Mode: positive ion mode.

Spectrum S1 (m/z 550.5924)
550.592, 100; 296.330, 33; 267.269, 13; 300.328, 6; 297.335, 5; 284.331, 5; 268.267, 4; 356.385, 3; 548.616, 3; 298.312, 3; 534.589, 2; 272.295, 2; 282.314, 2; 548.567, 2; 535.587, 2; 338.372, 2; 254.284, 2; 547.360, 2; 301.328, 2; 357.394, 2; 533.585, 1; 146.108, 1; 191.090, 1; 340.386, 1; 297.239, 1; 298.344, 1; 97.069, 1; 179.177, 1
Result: Ion formula probably C37H76NO+. This scan alone may not settle the call. Retention time: 9.9 min.

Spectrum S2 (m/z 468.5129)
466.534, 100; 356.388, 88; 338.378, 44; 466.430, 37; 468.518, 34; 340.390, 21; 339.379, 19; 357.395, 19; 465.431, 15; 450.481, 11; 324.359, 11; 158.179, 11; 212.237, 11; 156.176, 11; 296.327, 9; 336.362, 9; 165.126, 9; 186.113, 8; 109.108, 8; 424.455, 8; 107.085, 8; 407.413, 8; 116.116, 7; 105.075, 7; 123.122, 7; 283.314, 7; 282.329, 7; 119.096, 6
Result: Ion formula probably C31H66NO+. Retention time: 9.9 min.

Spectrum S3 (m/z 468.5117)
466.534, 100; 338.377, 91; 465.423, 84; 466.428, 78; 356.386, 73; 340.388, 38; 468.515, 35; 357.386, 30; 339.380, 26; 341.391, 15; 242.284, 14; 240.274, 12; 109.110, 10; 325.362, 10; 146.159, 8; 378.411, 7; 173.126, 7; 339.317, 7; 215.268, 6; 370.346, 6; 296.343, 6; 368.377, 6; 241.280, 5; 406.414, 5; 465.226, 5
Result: Ion formula probably C31H66NO+. This scan alone may not settle the call. Much of the strong signal is not assigned to this ion. Retention time: 9.9 min.

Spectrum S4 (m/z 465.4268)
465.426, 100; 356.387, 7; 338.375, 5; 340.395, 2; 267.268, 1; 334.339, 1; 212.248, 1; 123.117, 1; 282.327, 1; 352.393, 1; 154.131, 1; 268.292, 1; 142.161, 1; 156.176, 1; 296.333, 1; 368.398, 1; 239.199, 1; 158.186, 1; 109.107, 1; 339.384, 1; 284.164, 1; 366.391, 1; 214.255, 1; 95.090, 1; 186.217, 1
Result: Small ions: 156.176 C10H22N+, 142.161 C9H20N+. Retention time: 9.9 min.

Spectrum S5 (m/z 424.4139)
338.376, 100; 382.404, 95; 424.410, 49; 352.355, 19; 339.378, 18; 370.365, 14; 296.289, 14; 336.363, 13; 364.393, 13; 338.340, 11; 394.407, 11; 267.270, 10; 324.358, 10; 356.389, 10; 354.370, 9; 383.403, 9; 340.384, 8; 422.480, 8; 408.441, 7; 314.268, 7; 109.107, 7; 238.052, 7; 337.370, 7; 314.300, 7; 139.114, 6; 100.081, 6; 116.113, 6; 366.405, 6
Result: Ion formula probably C27H54NO2+. Retention time: 10.0 min.

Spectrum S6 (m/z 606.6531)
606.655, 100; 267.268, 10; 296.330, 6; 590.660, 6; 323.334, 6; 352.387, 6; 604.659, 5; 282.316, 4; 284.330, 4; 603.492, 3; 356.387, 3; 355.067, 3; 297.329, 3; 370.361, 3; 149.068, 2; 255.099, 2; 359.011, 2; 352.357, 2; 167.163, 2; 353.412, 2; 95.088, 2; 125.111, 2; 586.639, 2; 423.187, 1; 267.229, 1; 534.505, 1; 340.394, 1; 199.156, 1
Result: Likely siloxane background ion. This scan alone may not settle the call. Estimated probability 0.93. Retention time: 10.1 min.

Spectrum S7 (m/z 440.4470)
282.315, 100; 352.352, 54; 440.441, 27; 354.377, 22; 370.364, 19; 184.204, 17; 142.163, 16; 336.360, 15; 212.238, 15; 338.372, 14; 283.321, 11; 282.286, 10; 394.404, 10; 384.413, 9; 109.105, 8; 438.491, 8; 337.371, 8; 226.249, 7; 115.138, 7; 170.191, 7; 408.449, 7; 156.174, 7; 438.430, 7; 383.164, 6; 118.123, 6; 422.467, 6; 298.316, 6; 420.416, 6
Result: Ion formula probably C28H58NO2+. Retention time: 10.1 min.

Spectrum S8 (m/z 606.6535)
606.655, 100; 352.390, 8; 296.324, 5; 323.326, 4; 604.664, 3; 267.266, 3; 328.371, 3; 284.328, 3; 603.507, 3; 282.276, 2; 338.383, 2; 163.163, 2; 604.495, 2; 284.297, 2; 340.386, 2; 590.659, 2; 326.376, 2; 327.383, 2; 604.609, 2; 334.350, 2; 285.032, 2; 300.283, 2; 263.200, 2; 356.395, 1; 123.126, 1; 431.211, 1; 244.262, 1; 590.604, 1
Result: Likely siloxane background ion. This scan alone may not settle the call. Estimated probability 0.93. Retention time: 10.1 min.

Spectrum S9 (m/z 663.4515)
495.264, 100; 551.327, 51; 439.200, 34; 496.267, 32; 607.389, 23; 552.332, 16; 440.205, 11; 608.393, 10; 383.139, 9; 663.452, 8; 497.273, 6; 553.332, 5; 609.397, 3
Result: Ion formula probably C42H64O4P+. This ion alone may not settle the call. Retention time: 10.2 min.

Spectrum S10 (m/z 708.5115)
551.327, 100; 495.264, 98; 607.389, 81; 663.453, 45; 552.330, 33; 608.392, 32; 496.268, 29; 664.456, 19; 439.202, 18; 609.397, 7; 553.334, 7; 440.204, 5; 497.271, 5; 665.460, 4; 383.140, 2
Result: Ranked ion formulas (unconfirmed): C37H75NO9P+ (86% of fragment height). Retention time: 10.2 min.

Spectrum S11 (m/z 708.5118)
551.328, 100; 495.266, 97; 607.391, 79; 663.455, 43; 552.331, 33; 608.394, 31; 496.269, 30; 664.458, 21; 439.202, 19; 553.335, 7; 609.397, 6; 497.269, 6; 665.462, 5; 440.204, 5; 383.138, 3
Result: Ranked ion formulas (unconfirmed): C37H75NO9P+ (89% of fragment height). Retention time: 10.2 min.

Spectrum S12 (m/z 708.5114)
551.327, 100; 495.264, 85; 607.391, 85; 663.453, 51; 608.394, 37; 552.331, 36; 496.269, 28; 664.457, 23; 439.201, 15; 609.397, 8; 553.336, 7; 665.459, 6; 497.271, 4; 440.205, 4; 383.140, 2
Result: Ranked ion formulas (unconfirmed): C37H75NO9P+ (87% of fragment height). Retention time: 10.2 min.

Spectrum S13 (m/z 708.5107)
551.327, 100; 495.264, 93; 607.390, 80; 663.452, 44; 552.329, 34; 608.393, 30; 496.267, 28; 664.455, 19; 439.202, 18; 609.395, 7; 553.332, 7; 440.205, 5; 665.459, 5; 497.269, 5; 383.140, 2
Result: Ranked ion formulas (unconfirmed): C37H75NO9P+ (87% of fragment height). Retention time: 10.3 min.

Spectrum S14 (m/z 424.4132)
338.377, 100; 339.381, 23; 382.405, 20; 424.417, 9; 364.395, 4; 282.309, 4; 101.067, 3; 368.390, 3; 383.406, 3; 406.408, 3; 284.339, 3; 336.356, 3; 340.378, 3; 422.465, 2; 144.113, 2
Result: Ion formula probably C27H54NO2+. This scan alone may not settle the call. Retention time: 10.3 min.

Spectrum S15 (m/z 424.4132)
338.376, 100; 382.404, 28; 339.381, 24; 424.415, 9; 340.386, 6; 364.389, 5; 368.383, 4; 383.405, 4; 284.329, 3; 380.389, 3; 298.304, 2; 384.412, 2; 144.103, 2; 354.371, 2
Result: Ion formula probably C27H54NO2+. This scan alone may not settle the call. Retention time: 10.3 min.

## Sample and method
Species: Trachymyrmex septentrionalis
Mass spectrometer: impact
Study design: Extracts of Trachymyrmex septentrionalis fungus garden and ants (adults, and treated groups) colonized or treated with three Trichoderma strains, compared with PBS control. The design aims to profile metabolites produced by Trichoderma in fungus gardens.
Material: ant
Treatment: Trichoderma sp. JKS1879
Extract: dichloromethane-methanol 2:1
Study: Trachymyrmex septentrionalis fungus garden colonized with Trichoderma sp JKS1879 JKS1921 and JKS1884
